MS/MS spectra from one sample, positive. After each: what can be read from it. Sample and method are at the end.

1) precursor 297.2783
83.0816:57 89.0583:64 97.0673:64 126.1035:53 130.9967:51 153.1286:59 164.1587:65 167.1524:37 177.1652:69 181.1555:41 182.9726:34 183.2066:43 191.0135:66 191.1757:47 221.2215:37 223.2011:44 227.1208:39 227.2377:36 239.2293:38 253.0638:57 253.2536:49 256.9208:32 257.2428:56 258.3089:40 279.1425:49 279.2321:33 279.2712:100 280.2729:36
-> Peaks explained: 253.2536 C17H33O+, 227.2377 C15H31O+, 153.1286 C10H17O+. Ion formula probably C19H37O2+. Much of the strong signal is not assigned to this ion. Observed at 499 s.

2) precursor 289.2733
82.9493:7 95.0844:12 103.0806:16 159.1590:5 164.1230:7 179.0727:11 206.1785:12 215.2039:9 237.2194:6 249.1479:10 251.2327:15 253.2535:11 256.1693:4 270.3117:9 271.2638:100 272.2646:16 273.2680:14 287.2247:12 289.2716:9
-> Ion formula probably C17H37O3+. Another ion of the same compound would help confirm this. Observed at 488 s.

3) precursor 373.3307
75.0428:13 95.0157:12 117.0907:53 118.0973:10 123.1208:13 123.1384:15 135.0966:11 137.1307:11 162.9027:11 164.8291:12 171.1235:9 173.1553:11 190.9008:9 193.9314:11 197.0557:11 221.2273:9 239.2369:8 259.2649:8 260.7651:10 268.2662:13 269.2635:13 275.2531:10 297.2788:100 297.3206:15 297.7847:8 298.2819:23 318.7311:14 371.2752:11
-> Fragments: 297.2788 C19H37O2+, 117.0907 C6H13O2+, 75.0428 C3H7O2+. Ion formula probably C22H45O4+. Much of the strong signal is not assigned to this ion. Observed at 513 s.

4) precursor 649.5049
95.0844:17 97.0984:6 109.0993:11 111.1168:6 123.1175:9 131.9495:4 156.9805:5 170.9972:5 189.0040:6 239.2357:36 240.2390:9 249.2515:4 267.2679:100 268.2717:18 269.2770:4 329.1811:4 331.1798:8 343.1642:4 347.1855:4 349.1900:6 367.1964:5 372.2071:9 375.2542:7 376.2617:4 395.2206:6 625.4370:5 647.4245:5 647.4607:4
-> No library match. No confident formula. Fragments with one fitting formula: 123.1175 C9H15+, 111.1168 C8H15+. Observed at 475 s.

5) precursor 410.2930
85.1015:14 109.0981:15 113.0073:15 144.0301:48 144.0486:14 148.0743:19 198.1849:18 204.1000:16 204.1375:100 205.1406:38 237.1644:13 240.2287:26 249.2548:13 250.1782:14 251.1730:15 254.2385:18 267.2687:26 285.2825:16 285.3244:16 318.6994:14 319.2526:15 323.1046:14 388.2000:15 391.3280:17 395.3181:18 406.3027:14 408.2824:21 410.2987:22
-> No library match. No confident formula. Fragments with one fitting formula: 85.1015 C6H13+. Observed at 471 s.

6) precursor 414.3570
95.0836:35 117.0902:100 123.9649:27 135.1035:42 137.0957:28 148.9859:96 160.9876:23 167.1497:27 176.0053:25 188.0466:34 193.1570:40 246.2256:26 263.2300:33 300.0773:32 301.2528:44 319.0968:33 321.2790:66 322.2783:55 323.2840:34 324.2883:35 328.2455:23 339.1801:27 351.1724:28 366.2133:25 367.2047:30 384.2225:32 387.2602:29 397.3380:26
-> Peaks explained: 321.2790 C21H37O2+, 301.2528 C21H33O+, 117.0902 C6H13O2+. Ion formula probably C24H48NO4+. Much of the strong signal is not assigned to this ion. Observed at 494 s.

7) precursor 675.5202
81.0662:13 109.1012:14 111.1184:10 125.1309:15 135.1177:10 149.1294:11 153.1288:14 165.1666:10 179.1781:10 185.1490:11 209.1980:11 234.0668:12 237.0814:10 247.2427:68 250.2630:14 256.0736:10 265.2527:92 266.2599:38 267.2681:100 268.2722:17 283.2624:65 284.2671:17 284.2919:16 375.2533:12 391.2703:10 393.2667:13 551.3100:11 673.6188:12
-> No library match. No confident formula. Fragments with one fitting formula: 135.1177 C10H15+, 125.1309 C9H17+, 109.1012 C8H13+. Observed at 481 s.

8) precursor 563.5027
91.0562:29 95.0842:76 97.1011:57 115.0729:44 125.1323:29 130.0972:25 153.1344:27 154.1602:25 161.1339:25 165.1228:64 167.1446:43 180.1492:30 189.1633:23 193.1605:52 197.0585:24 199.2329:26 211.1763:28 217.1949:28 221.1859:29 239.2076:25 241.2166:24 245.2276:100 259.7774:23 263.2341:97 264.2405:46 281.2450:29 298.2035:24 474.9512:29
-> Fragments: 245.2276 C18H29+, 97.1011 C7H13+, 95.0842 C7H11+. Ion formula probably C36H67O4+. Much of the strong signal is not assigned to this ion. Observed at 488 s.

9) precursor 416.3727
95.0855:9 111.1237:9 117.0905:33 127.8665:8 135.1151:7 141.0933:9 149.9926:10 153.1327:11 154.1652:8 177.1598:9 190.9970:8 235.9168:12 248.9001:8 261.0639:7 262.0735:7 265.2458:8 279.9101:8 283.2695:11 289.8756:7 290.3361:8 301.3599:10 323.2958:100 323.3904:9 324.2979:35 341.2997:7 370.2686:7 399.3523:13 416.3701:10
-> Fragment formulas: 323.2958 C21H39O2+, 117.0905 C6H13O2+, 95.0855 C7H11+. Ion formula probably C24H50NO4+. Observed at 516 s.

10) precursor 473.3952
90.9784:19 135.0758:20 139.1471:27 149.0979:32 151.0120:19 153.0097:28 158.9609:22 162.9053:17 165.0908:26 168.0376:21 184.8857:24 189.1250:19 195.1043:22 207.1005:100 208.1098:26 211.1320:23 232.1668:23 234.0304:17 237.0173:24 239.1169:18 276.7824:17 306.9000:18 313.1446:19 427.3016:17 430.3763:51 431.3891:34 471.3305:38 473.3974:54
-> Ion formula probably C31H53O3+. A better scan would help confirm this. Much of the strong signal is not assigned to this ion. Observed at 568 s.

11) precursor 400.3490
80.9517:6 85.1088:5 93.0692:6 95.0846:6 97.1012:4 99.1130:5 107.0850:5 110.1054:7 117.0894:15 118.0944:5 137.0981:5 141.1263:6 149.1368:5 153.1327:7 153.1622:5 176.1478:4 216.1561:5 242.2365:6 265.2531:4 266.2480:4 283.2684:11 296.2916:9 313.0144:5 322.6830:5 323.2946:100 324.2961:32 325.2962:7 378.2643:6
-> Ion formula probably C24H47O4+. The selected precursor is its M+1 isotope peak. Observed at 516 s.

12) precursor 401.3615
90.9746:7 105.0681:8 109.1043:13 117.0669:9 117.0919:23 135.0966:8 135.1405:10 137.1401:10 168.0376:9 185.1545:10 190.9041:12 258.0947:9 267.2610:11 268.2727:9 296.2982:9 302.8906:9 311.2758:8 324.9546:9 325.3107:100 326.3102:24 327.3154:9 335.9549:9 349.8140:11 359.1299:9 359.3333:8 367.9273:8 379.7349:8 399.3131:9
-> Fragment formulas: 325.3107 C21H41O2+, 185.1545 C11H21O2+, 117.0919 C6H13O2+. Ion formula probably C24H49O4+. Observed at 545 s.

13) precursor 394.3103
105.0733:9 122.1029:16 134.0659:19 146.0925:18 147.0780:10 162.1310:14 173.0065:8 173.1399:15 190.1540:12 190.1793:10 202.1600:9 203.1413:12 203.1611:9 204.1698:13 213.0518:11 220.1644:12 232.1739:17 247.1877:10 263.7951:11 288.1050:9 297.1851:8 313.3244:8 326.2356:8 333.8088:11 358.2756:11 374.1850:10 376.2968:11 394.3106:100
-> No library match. No confident formula. Neutral losses: H2O to 376.2968. Observed at 519 s.

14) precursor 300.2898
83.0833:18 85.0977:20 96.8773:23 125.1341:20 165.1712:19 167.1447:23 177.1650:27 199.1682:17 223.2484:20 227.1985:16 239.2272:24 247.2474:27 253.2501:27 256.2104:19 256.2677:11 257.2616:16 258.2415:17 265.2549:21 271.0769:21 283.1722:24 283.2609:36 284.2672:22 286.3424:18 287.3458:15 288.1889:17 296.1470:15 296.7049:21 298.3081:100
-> Fragment formulas: 283.2609 C18H35O2+, 258.2415 C15H32NO2+, 253.2501 C17H33O+, 199.1682 C12H23O2+. The ion is C18H38NO2+. Observed at 482 s.

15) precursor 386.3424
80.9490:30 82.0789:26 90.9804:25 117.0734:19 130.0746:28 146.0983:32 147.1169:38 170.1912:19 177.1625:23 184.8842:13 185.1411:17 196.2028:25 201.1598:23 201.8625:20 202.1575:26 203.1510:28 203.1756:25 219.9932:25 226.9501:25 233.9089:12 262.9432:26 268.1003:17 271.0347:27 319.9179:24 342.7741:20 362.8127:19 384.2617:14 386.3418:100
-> Assigned ions: 202.1575 C14H20N+, 177.1625 C13H21+, 147.1169 C11H15+. Ion formula probably C26H44NO+. Much of the strong signal is not assigned to this ion. Observed at 555 s.

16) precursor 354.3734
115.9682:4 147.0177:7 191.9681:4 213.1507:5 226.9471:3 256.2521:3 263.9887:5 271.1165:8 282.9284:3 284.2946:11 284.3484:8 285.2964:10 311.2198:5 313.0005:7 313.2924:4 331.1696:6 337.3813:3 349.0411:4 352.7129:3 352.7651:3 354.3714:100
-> Ion formula probably C23H48NO+. A better scan would help confirm this. Observed at 544 s.

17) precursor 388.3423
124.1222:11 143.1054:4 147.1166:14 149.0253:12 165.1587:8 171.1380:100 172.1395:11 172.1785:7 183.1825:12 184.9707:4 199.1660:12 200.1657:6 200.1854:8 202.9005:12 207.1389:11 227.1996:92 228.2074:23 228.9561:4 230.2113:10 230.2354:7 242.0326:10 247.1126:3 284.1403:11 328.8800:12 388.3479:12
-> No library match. Candidate ion formulas, none certain: C22H46NO4+, score 0.63. If C22H46NO4+: fragment formulas: 227.1996 C14H27O2+, 207.1389 C13H19O2+, 171.1380 C10H19O2+, 147.1166 C11H15+. Observed at 541 s.

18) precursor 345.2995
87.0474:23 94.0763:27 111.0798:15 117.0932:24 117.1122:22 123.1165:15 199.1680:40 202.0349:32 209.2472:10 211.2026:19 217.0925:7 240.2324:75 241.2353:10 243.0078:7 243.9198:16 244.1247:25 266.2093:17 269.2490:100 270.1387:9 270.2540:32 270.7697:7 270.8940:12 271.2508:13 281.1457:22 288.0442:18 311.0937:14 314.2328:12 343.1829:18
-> Fragment formulas: 269.2490 C17H33O2+, 199.1680 C12H23O2+, 123.1165 C9H15+, 111.0798 C7H11O+. Ion formula probably C20H41O4+. Much of the strong signal is not assigned to this ion. Observed at 476 s.

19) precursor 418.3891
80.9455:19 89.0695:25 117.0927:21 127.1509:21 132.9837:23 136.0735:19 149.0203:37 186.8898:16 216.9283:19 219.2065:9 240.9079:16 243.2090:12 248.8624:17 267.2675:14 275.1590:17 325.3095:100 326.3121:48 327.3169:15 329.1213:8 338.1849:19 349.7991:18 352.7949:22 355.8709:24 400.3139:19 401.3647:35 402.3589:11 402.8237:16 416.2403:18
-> Ion formula probably C24H52NO4+. Another ion of the same compound would help confirm this. Much of the strong signal is not assigned to this ion. Observed at 545 s.

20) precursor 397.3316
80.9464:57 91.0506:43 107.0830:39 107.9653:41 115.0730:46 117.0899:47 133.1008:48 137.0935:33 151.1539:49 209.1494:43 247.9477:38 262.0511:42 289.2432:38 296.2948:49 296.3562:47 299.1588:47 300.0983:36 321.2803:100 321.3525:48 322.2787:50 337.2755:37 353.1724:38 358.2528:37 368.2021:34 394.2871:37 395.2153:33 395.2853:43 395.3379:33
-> Ion formula probably C24H45O4+. Another ion of the same compound would help confirm this. Much of the strong signal is not assigned to this ion. Observed at 492 s.

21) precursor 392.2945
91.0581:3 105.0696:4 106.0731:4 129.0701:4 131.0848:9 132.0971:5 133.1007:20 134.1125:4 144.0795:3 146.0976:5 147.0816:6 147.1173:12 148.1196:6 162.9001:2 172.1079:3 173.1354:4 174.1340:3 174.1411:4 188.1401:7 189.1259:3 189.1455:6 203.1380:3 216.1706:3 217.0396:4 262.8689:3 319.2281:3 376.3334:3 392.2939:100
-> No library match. No confident formula. Fragments with one fitting formula: 147.1173 C11H15+, 129.0701 C10H9+, 105.0696 C8H9+. Observed at 495 s.

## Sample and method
Organism listed for the study: Homo sapiens
Mass spectrometer: maXis
Run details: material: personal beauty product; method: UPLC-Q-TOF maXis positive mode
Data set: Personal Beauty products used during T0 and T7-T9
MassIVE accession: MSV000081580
